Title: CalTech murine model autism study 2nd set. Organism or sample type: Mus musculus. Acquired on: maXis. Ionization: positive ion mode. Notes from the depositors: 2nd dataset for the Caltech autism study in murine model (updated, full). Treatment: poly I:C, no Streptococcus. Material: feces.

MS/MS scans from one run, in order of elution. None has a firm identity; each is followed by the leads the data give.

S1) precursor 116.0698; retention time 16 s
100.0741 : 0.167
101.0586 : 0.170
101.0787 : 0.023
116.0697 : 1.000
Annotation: Ion formula probably C5H10NO2+.

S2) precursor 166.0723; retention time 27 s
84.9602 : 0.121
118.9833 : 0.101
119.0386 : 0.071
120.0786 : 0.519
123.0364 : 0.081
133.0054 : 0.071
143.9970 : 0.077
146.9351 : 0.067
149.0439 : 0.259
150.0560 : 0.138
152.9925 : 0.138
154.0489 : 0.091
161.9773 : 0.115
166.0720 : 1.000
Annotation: Fragments with one fitting formula: 149.0439 C5H9O5+.

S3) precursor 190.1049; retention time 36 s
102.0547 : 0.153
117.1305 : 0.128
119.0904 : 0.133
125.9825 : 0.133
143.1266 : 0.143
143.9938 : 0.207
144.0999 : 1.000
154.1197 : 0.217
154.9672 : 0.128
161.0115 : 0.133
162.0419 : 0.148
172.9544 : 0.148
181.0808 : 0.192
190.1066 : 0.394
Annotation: Losses from the precursor: CH2O2 to 144.0999.
